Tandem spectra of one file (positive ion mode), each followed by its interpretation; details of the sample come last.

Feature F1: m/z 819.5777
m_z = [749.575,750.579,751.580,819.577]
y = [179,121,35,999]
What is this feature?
Tentative composition C42H84NaO13+. This ion alone may not settle the call. Observed at 22.5 min.
Assigned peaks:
749.575 = C41H81O11+ (loss of CH3NaO2)
819.577 = precursor

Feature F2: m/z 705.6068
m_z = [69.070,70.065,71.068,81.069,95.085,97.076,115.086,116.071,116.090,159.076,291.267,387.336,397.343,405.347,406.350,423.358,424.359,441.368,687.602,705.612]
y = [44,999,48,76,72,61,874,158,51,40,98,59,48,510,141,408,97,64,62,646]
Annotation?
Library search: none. Formula: undetermined. Low-mass fragments fit 116.071 C5H10NO2+, 115.086 C5H11N2O+, 97.076 C5H9N2+, 95.085 C7H11+, 81.069 C6H9+, 70.065 C4H8N+. Commonly read as 70.065 (proline immonium), though other structures fit. Observed at 22.5 min.

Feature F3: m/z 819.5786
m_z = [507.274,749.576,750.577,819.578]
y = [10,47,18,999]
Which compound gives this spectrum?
Tentative composition C42H84NaO13+. This ion alone may not settle the call. Observed at 22.5 min.
Assigned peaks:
749.576 = C41H81O11+ (loss of CH3NaO2)
819.578 = precursor

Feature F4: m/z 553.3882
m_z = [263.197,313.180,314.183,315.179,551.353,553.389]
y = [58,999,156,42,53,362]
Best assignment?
Ion C30H58NaO5S+, likely [M+Na]+ of C30H58O5S; structure open. Observed at 22.6 min.
Possible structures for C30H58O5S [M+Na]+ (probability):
Didodecyl 3,3'-sulphinylbispropionate, CCCCCCCCCCCCOC(=O)CC[S+]([O-])CCC(=O)OCCCCCCCCCCCC (0.37)
not listed (0.63)
Assigned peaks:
263.197 = C15H28NaO2+
313.180 = C15H30NaO3S+
553.389 = precursor

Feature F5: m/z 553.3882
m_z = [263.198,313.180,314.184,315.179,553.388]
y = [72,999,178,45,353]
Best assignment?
Ion C30H58NaO5S+, likely [M+Na]+ of C30H58O5S; structure open. Observed at 22.6 min.
Possible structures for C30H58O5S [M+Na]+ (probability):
Didodecyl 3,3'-sulphinylbispropionate, CCCCCCCCCCCCOC(=O)CC[S+]([O-])CCC(=O)OCCCCCCCCCCCC (0.37)
not listed (0.63)
Assigned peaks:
263.198 = C15H28NaO2+
313.180 = C15H30NaO3S+
553.388 = precursor

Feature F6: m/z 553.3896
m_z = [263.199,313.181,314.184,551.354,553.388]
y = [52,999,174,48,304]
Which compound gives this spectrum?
Ion C30H58NaO5S+, likely [M+Na]+ of C30H58O5S; structure open. Observed at 22.6 min.
Possible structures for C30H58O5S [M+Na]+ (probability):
Didodecyl 3,3'-sulphinylbispropionate, CCCCCCCCCCCCOC(=O)CC[S+]([O-])CCC(=O)OCCCCCCCCCCCC (0.37)
not listed (0.63)
Assigned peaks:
263.199 = C15H28NaO2+
313.181 = C15H30NaO3S+
553.388 = precursor

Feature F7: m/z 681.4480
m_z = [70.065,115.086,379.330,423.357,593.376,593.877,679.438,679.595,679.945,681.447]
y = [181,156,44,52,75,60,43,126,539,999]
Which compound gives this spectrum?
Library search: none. Formula: undetermined. Low-mass fragments fit 115.086 C5H11N2O+, 70.065 C4H8N+. Commonly read as 70.065 (proline immonium), though other structures fit. Observed at 22.6 min.

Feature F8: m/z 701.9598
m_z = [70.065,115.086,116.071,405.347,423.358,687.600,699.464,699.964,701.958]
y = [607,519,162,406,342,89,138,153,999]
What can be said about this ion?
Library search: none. Formula: undetermined. Low-mass fragments fit 116.071 C5H10NO2+, 115.086 C5H11N2O+, 70.065 C4H8N+. Commonly read as 70.065 (proline immonium), though other structures fit. Observed at 22.7 min.

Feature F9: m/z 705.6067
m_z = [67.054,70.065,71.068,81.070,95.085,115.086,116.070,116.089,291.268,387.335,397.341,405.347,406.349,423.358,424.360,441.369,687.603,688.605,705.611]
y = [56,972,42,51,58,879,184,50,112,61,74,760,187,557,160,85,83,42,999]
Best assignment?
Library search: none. Formula: undetermined. Low-mass fragments fit 116.070 C5H10NO2+, 115.086 C5H11N2O+, 95.085 C7H11+, 81.070 C6H9+, 70.065 C4H8N+, 67.054 C5H7+. Commonly read as 70.065 (proline immonium), though other structures fit. Observed at 22.9 min.

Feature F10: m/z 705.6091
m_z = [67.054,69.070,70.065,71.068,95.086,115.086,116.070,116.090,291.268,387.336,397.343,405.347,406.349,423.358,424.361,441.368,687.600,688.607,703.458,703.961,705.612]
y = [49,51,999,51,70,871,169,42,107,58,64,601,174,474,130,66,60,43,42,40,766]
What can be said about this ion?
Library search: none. Formula: undetermined. Low-mass fragments fit 116.070 C5H10NO2+, 115.086 C5H11N2O+, 95.086 C7H11+, 70.065 C4H8N+, 69.070 C5H9+. Commonly read as 70.065 (proline immonium), though other structures fit. Observed at 23.0 min.

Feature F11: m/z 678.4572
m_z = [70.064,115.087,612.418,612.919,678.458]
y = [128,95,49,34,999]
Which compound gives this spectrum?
Tentative composition C39H60N5O5+. A better scan would help confirm this. Observed at 23.3 min.

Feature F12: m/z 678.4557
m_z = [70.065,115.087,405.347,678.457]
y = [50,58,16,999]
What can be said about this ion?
Tentative composition C39H60N5O5+. A better scan would help confirm this. Observed at 23.4 min.
Assigned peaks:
70.065 = C4H8N+
115.087 = C5H11N2O+
405.347 = C25H45N2O2+
678.457 = precursor

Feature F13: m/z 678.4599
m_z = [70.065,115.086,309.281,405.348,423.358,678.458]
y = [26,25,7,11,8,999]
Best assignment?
Tentative composition C39H60N5O5+. Observed at 23.4 min.
Assigned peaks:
70.065 = C4H8N+
115.086 = C5H11N2O+
309.281 = C20H37O2+
405.348 = C25H45N2O2+
423.358 = C25H47N2O3+
678.458 = precursor

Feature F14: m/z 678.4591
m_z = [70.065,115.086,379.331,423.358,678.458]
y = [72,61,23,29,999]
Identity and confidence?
Tentative composition C39H60N5O5+. A better scan would help confirm this. Observed at 23.5 min.
Assigned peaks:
70.065 = C4H8N+
115.086 = C5H11N2O+
379.331 = C23H43N2O2+
423.358 = C25H47N2O3+
678.458 = precursor

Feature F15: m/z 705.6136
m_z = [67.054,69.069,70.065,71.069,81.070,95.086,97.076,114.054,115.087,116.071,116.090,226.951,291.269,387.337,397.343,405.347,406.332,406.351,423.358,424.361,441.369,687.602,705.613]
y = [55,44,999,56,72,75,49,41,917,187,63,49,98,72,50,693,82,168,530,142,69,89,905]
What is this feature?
Ion C43H81N2O5+, likely [M+H]+ of C43H80N2O5; structure open. Likely class: Carboxylic acids and derivatives. Observed at 23.5 min.
Possible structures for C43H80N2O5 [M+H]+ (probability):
CCCCCCCCC=CCCCCCCCC(=O)OC(CCCCCCCC=CCCCCCCCC)CC(=O)NC(CCCN)C(=O)O (in silico) (0.16)
not listed (0.84)
Assigned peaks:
67.054 = C5H7+
69.069 = C5H9+
70.065 = C4H8N+
81.070 = C6H9+
95.086 = C7H11+
97.076 = C5H9N2+
114.054 = C5H8NO2+
115.087 = C5H11N2O+
116.071 = C5H10NO2+
291.269 = C20H35O+
387.337 = C25H43N2O+
397.343 = C23H45N2O3+
405.347 = C25H45N2O2+
406.332 = C25H44NO3+
423.358 = C25H47N2O3+
441.369 = C25H49N2O4+
687.602 = C43H79N2O4+ (loss of H2O)
705.613 = precursor

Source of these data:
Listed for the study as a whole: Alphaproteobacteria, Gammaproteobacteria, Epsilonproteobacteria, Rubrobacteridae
Mass spectrometer: maXis
This injection: material: bacterial cells; method: C18 reversed phase, positive ESI, maXis QToF; extract: acetone extract of biomass
Project: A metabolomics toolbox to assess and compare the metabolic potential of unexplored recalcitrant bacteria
